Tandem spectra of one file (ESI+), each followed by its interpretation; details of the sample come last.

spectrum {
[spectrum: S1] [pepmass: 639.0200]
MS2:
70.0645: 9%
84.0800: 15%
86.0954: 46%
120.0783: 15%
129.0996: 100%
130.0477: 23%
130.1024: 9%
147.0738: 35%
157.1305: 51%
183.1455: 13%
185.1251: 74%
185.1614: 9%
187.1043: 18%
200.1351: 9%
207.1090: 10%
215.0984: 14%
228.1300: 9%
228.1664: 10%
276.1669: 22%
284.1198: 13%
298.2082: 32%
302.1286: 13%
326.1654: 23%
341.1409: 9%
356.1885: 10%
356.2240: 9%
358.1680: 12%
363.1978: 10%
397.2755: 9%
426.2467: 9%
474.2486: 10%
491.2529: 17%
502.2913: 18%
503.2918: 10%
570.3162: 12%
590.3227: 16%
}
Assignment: By mass alone: 86.0954 C5H12N+, 84.0800 C5H10N+, 70.0645 C4H8N+. Often a marker: 86.0954 (leucine or isoleucine immonium); isomers are possible. No formula scored well. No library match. RT = 3.7 min

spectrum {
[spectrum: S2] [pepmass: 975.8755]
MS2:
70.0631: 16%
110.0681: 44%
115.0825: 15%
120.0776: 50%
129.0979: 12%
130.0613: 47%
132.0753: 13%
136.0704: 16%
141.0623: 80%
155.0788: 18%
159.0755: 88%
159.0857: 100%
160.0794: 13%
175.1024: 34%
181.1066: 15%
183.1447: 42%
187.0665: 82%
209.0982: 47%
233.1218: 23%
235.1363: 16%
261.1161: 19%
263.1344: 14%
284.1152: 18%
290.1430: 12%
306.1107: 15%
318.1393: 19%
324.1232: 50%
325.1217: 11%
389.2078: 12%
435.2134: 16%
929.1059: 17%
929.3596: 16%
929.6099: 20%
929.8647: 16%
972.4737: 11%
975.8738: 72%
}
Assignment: Losses from the precursor: CH2O2 to 929.8647. No formula scored well. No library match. RT = 3.9 min

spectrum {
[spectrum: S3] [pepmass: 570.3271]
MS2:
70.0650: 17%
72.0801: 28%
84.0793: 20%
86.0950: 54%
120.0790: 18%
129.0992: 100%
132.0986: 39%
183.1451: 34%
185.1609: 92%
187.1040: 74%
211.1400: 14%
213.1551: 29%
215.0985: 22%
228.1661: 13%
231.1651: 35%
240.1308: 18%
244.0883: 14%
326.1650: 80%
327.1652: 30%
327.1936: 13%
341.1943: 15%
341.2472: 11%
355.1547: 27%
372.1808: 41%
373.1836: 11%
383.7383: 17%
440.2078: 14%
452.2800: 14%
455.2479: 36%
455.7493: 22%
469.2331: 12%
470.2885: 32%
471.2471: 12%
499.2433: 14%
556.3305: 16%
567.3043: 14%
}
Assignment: By mass alone: 86.0950 C5H12N+, 84.0793 C5H10N+, 72.0801 C4H10N+, 70.0650 C4H8N+. Often a marker: 86.0950 (leucine or isoleucine immonium), 84.0793 (lysine or pipecolate immonium), 70.0650 (proline immonium); isomers are possible. No formula scored well. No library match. RT = 3.7 min

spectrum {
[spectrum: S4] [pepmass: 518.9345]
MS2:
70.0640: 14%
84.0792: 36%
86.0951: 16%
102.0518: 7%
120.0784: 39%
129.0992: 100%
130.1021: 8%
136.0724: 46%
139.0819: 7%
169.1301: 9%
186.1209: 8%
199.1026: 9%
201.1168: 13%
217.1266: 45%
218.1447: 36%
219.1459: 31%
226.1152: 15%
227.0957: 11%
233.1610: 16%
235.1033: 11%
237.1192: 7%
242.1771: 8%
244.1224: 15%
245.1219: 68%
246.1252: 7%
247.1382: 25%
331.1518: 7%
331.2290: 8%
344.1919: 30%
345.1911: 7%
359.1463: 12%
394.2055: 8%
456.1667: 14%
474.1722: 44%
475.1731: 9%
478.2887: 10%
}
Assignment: By mass alone: 86.0951 C5H12N+, 84.0792 C5H10N+, 70.0640 C4H8N+. Often a marker: 86.0951 (leucine or isoleucine immonium), 84.0792 (lysine or pipecolate immonium); isomers are possible. No formula scored well. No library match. RT = 4.3 min

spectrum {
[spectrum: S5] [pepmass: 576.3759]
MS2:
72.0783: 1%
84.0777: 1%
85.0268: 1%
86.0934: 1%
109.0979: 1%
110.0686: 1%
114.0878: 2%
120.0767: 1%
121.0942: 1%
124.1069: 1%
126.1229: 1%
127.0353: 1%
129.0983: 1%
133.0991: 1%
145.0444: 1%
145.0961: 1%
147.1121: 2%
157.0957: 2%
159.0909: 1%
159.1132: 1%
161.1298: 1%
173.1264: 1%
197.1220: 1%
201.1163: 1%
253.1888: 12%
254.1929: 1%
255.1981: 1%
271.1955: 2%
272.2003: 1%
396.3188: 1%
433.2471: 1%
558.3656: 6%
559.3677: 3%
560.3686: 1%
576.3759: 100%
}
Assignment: Losses from the precursor: H2O to 558.3656. By mass alone: 159.0909 C10H11N2+, 145.0961 C6H13N2O2+. No formula scored well. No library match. RT = 4.0 min

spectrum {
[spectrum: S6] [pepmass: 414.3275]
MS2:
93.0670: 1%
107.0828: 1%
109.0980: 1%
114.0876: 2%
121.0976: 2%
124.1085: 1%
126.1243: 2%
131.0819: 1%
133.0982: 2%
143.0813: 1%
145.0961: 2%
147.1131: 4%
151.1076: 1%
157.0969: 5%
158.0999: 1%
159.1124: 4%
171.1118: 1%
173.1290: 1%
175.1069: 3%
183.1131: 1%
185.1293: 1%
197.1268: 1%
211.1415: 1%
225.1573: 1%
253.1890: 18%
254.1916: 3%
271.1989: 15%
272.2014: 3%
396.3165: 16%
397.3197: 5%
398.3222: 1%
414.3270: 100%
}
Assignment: Losses from the precursor: H2O to 396.3165. By mass alone: 145.0961 C6H13N2O2+. No formula scored well. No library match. RT = 3.9 min

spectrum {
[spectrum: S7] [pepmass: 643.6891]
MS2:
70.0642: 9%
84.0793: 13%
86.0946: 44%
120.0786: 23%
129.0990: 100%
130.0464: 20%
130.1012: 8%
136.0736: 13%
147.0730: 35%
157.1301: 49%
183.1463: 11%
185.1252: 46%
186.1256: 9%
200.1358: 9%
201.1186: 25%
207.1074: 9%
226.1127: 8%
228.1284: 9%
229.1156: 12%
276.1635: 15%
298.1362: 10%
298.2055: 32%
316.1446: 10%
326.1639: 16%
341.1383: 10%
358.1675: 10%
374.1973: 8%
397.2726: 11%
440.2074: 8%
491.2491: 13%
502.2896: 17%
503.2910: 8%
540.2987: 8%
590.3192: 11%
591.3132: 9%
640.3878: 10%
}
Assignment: By mass alone: 84.0793 C5H10N+, 70.0642 C4H8N+. No formula scored well. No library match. RT = 3.8 min

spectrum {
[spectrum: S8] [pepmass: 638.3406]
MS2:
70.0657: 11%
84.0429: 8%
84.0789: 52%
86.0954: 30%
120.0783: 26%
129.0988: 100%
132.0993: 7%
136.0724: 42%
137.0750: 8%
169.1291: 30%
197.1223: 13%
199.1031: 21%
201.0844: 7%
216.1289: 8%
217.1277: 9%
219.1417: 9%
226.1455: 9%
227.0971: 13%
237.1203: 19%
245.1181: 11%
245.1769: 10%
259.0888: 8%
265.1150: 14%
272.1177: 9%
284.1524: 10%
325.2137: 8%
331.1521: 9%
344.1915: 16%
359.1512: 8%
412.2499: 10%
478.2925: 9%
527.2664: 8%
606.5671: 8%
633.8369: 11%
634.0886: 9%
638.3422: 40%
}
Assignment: By mass alone: 86.0954 C5H12N+, 70.0657 C4H8N+. Often a marker: 86.0954 (leucine or isoleucine immonium); isomers are possible. No formula scored well. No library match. RT = 4.3 min

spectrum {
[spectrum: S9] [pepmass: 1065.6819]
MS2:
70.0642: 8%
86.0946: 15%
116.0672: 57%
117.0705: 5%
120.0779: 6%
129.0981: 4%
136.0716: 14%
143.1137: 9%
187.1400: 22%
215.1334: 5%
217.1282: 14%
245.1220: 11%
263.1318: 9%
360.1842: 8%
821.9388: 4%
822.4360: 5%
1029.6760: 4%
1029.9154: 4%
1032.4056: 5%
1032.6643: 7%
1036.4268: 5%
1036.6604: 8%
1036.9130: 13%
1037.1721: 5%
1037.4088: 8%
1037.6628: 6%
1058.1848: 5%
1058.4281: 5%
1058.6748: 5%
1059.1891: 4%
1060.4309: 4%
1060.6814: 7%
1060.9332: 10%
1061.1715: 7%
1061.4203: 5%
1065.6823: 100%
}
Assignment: By mass alone: 70.0642 C4H8N+. No formula scored well. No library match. RT = 4.5 min

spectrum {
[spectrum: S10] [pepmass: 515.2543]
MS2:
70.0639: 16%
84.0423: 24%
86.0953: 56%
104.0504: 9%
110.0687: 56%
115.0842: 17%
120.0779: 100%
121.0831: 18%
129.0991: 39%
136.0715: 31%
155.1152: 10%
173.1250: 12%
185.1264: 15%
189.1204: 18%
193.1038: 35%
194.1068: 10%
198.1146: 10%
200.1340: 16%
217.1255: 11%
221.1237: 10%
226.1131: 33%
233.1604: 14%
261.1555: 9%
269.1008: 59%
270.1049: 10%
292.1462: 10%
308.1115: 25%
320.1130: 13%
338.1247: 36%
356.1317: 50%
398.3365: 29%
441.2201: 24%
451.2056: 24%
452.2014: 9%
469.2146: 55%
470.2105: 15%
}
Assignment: By mass alone: 104.0504 C7H6N+, 86.0953 C5H12N+, 70.0639 C4H8N+. Often a marker: 86.0953 (leucine or isoleucine immonium), 70.0639 (proline immonium); isomers are possible. No formula scored well. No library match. RT = 3.7 min

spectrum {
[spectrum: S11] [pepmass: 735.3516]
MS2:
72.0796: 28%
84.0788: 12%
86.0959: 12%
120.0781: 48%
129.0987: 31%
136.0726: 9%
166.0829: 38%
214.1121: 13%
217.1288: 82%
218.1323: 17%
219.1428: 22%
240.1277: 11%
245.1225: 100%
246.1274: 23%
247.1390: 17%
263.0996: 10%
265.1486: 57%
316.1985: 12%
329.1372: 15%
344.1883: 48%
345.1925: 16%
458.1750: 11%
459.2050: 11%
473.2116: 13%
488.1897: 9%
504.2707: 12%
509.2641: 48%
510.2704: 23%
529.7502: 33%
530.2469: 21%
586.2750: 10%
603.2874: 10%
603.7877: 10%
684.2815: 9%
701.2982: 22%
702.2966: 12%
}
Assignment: By mass alone: 86.0959 C5H12N+, 72.0796 C4H10N+. No formula scored well. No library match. RT = 4.4 min

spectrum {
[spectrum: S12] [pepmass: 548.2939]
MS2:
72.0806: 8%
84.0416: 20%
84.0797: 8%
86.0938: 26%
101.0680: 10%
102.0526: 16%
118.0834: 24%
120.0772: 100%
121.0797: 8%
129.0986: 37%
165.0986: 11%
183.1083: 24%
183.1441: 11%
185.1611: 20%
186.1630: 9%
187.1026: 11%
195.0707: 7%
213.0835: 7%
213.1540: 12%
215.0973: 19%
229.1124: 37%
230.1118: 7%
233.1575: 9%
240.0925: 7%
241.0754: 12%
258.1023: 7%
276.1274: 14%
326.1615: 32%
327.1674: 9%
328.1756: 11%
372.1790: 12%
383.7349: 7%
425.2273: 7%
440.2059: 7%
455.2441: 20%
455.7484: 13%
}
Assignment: By mass alone: 84.0797 C5H10N+, 72.0806 C4H10N+. No formula scored well. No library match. RT = 4.5 min

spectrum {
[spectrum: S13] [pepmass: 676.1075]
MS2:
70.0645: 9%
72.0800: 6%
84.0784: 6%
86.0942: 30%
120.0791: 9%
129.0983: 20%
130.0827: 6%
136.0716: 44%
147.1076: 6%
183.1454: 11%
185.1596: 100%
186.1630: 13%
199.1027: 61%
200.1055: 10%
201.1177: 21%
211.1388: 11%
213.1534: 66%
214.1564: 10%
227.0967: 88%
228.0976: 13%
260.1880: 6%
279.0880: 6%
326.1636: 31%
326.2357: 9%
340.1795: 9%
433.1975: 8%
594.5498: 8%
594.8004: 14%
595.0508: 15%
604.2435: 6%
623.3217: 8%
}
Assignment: By mass alone: 72.0800 C4H10N+, 70.0645 C4H8N+. No formula scored well. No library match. RT = 3.9 min

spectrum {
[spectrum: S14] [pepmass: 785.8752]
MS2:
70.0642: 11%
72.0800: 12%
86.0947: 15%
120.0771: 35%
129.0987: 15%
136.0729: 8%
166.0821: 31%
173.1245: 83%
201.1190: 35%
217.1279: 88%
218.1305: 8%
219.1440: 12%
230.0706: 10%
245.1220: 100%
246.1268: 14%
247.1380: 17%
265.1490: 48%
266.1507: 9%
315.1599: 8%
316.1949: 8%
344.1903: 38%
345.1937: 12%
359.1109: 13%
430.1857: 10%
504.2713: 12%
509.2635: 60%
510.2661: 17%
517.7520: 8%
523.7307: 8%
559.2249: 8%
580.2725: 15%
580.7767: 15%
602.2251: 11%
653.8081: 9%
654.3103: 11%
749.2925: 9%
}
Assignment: By mass alone: 72.0800 C4H10N+, 70.0642 C4H8N+. No formula scored well. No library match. RT = 4.4 min

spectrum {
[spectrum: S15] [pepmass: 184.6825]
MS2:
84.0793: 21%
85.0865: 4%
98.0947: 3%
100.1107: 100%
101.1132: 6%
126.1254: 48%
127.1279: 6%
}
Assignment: No formula scored well. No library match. RT = 3.7 min

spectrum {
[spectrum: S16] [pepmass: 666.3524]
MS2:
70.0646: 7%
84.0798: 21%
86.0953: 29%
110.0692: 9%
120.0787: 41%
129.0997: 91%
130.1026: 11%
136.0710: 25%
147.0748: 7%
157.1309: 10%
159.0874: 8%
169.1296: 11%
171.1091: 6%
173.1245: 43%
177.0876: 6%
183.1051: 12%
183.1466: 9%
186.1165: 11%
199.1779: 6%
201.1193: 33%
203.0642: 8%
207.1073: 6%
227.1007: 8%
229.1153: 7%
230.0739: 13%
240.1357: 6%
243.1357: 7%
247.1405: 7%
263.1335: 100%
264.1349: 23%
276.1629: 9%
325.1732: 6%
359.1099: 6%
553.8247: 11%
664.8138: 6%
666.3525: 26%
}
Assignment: By mass alone: 147.0748 C5H11N2O3+, 86.0953 C5H12N+, 84.0798 C5H10N+, 70.0646 C4H8N+. Often a marker: 86.0953 (leucine or isoleucine immonium), 84.0798 (lysine or pipecolate immonium); isomers are possible. No formula scored well. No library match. RT = 3.8 min

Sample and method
Sample origin: Solanum tuberosum
Instrument: maXis
Study design: Metabolite profiling of potato samples, probably covering several varieties or preparations with three replicates each. The runs include blanks and standard mixes.
Preparation in this study: C18 reversed-phase UHPLC on a Bruker maXis Impact, positive polarity, LC-MS and LC-MS/MS.
Method: C18 RP-UHPLC, positive mode, maXis Impact
Dataset: Food potato 2018
Tags: Food, potato
